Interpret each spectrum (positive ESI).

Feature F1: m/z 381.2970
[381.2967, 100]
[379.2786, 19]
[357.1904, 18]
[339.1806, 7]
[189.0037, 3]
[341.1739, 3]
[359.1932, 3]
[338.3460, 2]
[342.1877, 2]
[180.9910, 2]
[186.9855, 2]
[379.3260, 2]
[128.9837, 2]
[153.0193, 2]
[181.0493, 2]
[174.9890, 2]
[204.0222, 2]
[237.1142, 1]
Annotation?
Tentative composition C21H42NaO4+. This scan alone may not settle the call. Retention 10.6 min.

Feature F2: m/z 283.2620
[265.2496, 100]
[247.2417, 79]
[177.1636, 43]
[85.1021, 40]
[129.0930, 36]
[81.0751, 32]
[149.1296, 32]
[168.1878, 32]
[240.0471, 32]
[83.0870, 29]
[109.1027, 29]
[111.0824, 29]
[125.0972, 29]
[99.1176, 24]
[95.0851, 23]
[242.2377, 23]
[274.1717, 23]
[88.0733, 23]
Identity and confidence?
Ion formula C18H35O2+; adduct and structure open. Retention 10.6 min.

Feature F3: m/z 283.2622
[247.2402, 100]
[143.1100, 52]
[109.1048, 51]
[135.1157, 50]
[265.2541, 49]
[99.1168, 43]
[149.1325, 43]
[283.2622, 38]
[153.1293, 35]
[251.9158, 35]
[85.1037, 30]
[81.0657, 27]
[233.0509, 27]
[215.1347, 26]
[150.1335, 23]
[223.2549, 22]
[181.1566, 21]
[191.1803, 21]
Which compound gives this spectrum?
Ion formula C18H35O2+; adduct and structure open. Some main peaks are unassigned, so the spectrum may be mixed. Retention 10.6 min.

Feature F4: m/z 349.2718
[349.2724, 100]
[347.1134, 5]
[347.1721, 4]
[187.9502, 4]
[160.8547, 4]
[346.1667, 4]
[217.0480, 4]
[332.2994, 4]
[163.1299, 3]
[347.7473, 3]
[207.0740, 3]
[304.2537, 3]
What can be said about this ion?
Tentative composition C22H37O3+. This scan alone may not settle the call. Retention 10.7 min.

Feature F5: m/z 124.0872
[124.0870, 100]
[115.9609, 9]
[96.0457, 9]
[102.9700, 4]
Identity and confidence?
Tentative composition C6H10N3+. This scan alone may not settle the call. Retention 10.7 min.

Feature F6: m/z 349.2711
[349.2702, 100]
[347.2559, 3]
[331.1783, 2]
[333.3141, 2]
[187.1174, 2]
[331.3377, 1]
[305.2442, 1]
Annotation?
Ion formula C20H38NaO3+; adduct and structure open. This ion alone may not settle the call. Retention 10.7 min.

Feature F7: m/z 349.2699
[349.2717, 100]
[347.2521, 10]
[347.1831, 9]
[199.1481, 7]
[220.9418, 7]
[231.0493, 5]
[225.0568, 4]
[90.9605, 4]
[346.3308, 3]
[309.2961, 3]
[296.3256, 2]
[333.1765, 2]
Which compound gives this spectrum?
Tentative composition C20H38NaO3+. This ion alone may not settle the call. Retention 10.7 min.

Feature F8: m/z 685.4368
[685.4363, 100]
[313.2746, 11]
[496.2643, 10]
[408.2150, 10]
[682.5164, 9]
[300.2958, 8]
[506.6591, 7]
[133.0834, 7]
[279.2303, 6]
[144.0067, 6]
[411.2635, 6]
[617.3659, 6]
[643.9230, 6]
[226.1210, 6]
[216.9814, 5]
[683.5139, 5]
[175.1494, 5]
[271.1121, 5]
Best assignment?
Tentative composition C42H63NaO4P+. This ion alone may not settle the call. Retention 10.8 min.

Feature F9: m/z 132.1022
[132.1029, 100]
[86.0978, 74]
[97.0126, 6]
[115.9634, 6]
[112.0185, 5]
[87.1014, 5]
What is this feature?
Tentative composition C6H14NO2+. This scan alone may not settle the call. Retention 10.9 min.

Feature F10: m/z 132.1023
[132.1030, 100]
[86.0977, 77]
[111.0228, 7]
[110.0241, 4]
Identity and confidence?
Tentative composition C6H14NO2+. This scan alone may not settle the call. Retention 10.9 min.

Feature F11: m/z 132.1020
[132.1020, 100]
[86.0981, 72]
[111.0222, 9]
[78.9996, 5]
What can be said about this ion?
Ion formula C6H14NO2+; adduct and structure open. This scan alone may not settle the call. Retention 10.9 min.

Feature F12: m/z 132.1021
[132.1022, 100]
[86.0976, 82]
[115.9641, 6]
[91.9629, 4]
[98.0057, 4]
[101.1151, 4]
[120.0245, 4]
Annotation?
Ion formula C6H14NO2+; adduct and structure open. This scan alone may not settle the call. Retention 11.0 min.

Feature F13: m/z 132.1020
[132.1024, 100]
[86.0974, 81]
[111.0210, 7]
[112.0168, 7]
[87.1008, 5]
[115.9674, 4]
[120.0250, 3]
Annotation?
Tentative composition C6H14NO2+. This scan alone may not settle the call. Retention 11.1 min.

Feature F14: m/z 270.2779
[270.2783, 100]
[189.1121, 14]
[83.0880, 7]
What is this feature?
Tentative composition C17H36NO+. This scan alone may not settle the call. Retention 11.1 min.

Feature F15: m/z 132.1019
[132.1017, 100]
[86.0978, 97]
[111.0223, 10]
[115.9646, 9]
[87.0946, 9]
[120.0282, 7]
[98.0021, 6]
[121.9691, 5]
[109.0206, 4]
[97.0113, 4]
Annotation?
Ion formula C6H14NO2+; adduct and structure open. This scan alone may not settle the call. Retention 11.1 min.

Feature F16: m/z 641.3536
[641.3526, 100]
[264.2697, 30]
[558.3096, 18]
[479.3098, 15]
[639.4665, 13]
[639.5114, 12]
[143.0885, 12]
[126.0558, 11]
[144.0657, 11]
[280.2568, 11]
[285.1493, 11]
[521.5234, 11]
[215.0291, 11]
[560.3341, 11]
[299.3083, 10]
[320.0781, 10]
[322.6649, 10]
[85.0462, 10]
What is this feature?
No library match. No confident formula. Low-mass fragments fit 144.0657 C6H10NO3+. Retention 11.1 min.

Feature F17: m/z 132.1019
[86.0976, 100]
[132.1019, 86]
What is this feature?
Tentative composition C6H14NO2+. This scan alone may not settle the call. Retention 11.1 min.

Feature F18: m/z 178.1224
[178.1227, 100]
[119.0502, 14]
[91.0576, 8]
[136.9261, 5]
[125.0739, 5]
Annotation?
Ion formula C11H16NO+; adduct and structure open. Retention 11.1 min.

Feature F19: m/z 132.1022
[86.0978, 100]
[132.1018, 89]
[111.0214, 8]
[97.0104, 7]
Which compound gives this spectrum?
Tentative composition C6H14NO2+. This scan alone may not settle the call. Retention 11.2 min.

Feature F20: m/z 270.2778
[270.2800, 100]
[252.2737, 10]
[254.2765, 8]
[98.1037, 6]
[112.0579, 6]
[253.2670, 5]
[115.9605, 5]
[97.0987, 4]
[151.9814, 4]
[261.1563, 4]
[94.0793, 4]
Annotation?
Tentative composition C17H36NO+. This scan alone may not settle the call. Retention 11.2 min.

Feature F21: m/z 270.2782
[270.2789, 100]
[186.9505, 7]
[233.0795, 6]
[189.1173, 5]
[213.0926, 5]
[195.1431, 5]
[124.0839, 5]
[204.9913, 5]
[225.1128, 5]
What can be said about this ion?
Tentative composition C17H36NO+. This scan alone may not settle the call. Retention 11.2 min.

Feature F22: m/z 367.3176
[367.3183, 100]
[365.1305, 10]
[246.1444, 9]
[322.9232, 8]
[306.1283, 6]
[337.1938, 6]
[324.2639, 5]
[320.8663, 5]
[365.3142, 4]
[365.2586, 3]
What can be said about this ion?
Tentative composition C21H44NaO3+. This scan alone may not settle the call. Retention 11.2 min.

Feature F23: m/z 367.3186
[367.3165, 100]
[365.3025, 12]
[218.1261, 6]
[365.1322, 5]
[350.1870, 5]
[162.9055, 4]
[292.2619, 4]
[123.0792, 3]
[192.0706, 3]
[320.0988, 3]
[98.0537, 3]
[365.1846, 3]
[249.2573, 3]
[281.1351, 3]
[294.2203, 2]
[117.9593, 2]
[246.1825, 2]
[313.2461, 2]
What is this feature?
Tentative composition C21H44NaO3+. This scan alone may not settle the call. Retention 11.3 min.

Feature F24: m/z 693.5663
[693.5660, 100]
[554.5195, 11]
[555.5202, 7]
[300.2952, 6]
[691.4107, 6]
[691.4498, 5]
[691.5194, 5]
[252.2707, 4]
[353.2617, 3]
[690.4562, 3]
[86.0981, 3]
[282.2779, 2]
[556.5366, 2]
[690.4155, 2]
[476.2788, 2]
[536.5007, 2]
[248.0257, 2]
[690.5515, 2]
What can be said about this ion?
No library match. No confident formula. Retention 11.3 min.

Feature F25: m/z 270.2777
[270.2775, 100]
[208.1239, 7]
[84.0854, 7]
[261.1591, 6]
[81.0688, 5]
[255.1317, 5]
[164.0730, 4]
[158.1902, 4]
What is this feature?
Tentative composition C17H36NO+. This scan alone may not settle the call. Retention 11.4 min.

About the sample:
Species: Mus musculus
Instrument: maXis
Antibiotics: none
Extract: ethanol-water (9:1)
Health: T1d, NASH driven HCC, no IgA
Strain: C57Bl/6
Material: feces
Method: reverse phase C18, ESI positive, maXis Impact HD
Genotype: Iga knockout
Treatment: high-fat diet
Time: 6 months
Title: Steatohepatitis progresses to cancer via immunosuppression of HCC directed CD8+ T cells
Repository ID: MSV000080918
